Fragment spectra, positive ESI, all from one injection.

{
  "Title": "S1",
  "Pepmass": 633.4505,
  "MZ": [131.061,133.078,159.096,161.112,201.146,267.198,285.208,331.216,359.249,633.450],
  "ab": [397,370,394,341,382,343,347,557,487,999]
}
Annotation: Formula: undetermined. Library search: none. Eluted at 8.0 min.

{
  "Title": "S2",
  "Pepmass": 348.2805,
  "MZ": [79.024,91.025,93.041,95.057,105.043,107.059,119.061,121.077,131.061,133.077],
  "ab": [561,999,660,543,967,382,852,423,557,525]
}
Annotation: Fragments with one fitting formula: 119.061 C7H7N2+. Formula: undetermined. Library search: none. Eluted at 8.1 min.

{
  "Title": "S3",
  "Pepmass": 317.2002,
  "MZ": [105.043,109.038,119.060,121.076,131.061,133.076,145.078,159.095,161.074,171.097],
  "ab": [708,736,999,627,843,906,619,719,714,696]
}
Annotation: Fragments with one fitting formula: 119.060 C7H7N2+. Formula: undetermined. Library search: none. Eluted at 8.1 min.

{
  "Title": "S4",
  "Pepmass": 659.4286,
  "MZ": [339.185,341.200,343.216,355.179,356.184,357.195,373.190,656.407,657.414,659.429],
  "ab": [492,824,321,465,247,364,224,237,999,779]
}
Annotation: Best ion formula, uncertain: C40H60NaO6+. A better scan would help confirm this. Much of the strong signal is not assigned to this ion. Eluted at 8.2 min.

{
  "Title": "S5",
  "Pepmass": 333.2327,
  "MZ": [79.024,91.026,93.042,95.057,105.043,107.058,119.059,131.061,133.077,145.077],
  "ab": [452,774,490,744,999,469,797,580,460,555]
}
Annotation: Formula: undetermined. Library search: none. Eluted at 8.2 min.

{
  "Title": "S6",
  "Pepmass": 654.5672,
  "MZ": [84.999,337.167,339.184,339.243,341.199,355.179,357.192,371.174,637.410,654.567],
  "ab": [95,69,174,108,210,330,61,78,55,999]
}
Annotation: Formula: undetermined. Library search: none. Eluted at 8.3 min.

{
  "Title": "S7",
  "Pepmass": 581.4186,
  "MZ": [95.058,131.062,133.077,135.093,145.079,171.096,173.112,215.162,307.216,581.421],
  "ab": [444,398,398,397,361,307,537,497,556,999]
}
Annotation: Formula: undetermined. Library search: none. Eluted at 8.4 min.

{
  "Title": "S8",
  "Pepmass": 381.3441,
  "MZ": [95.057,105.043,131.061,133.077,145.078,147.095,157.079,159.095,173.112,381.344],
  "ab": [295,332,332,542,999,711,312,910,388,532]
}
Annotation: Formula: undetermined. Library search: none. Eluted at 8.4 min.

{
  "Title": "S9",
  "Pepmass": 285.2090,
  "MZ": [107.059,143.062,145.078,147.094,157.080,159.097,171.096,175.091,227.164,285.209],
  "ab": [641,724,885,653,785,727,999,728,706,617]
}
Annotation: Formula: undetermined. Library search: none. Eluted at 8.4 min.

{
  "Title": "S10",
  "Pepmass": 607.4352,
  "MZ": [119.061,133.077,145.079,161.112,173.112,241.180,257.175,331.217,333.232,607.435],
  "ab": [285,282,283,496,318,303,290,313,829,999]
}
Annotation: Fragments with one fitting formula: 119.061 C7H7N2+. Formula: undetermined. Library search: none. Eluted at 8.5 min.

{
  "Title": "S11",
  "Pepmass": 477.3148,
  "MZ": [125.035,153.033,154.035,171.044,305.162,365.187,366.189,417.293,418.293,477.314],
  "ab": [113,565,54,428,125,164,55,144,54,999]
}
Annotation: Neutral losses: C2H4O2 to 417.293. Formula: undetermined. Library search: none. Eluted at 8.7 min.

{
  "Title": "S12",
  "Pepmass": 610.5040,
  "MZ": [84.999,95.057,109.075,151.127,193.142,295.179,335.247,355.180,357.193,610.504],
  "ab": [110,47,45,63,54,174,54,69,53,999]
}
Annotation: Formula: undetermined. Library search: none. Eluted at 8.8 min.

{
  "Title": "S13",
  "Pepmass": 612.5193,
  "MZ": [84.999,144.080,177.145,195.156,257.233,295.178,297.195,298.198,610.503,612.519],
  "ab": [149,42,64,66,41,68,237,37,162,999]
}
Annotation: Formula: undetermined. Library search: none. Eluted at 9.0 min.

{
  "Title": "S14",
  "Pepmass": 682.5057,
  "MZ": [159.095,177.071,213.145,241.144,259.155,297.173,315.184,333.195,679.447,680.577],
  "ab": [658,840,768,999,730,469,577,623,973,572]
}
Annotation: Formula: undetermined. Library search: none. Eluted at 9.1 min.

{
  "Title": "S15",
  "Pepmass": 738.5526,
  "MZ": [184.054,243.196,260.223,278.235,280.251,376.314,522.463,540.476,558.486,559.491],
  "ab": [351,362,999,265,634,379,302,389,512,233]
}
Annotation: Neutral losses: C6H12O6 to 558.486. Formula: undetermined. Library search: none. Eluted at 9.1 min.

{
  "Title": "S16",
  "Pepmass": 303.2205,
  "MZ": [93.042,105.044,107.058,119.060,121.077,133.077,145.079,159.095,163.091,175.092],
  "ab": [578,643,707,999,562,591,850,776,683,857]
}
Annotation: Formula: undetermined. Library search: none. Eluted at 9.2 min.

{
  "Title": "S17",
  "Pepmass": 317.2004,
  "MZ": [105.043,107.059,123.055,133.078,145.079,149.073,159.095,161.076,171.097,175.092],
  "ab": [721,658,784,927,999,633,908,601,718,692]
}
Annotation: Formula: undetermined. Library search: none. Eluted at 9.4 min.

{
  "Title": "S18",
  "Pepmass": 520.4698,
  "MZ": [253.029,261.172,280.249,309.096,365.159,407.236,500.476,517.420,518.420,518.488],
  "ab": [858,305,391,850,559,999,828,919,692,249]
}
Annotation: Formula: undetermined. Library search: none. Eluted at 9.4 min.

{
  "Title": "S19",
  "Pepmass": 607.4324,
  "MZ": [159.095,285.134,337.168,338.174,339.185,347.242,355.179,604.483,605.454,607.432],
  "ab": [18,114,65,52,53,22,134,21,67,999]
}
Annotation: Formula: undetermined. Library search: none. Eluted at 9.8 min.

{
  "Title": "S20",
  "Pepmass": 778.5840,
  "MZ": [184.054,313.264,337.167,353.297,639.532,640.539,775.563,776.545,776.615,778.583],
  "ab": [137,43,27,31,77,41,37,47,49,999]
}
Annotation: Best ion formula, uncertain: C43H81NNaO9+. This ion alone may not settle the call. Eluted at 9.9 min.

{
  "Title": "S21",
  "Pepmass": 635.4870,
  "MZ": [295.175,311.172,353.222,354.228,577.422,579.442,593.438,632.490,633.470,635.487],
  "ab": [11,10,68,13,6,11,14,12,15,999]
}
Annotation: Neutral losses: C3H6 to 593.438. Formula: undetermined. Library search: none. Eluted at 10.3 min.

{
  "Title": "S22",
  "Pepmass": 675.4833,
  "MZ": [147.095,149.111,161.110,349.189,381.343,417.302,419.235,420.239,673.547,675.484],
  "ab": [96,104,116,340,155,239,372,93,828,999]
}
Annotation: Formula: undetermined. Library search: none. Eluted at 10.4 min.

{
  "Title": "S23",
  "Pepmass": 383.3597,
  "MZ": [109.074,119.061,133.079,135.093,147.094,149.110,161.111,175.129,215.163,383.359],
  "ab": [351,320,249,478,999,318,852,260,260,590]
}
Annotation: Fragments with one fitting formula: 119.061 C7H7N2+. Formula: undetermined. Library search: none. Eluted at 10.5 min.

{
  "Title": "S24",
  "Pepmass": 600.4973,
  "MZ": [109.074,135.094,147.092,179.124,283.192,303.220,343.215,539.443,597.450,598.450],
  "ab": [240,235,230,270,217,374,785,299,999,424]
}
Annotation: Fragments with one fitting formula: 147.092 C9H11N2+. Formula: undetermined. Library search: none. Eluted at 10.5 min.

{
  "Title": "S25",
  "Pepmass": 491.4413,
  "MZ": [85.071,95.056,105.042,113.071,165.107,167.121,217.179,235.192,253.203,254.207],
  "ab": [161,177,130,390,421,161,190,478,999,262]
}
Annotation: Fragments with one fitting formula: 113.071 C5H9N2O+. Formula: undetermined. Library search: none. Eluted at 10.8 min.

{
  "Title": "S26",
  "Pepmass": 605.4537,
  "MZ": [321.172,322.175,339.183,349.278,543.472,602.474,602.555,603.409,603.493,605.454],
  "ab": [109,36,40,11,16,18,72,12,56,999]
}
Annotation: Formula: undetermined. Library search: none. Eluted at 10.8 min.

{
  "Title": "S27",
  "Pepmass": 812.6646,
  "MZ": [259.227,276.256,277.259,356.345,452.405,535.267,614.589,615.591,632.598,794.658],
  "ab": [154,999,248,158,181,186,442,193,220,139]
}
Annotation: Best ion formula, uncertain: C47H90NO9+. Eluted at 11.2 min.

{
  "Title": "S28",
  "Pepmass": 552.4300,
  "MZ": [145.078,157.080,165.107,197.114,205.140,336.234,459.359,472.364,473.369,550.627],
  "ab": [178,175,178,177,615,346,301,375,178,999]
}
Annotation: Formula: undetermined. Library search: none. Eluted at 11.3 min.

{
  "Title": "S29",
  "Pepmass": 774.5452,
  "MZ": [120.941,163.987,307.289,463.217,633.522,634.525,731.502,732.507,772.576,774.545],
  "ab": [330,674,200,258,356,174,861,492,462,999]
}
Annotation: Best ion formula, uncertain: C43H78NNaO7P+. This ion alone may not settle the call. Eluted at 12.1 min.

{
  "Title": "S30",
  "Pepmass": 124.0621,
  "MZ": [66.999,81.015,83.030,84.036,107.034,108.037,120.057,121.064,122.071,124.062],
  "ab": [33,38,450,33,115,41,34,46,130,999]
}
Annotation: Fragments with one fitting formula: 107.034 C3H7O4+. Formula: undetermined. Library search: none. Eluted at 12.2 min.

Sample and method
Sample origin: Sarcophyton glaucum
Mass spectrometer: maXis
Preparation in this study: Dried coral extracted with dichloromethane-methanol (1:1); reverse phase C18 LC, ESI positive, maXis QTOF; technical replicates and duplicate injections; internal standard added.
Extract: dichloromethane-methanol (1:1)
Material: soft coral crude extract
Strain: S. glaucum clade D
Setting: Turtle Cove
Latitude and longitude as deposited: 7.08 N, 134.26 E
Method: C18 reverse phase, ESI positive, maXis
Title: Sarcophyton coral samples from Palau
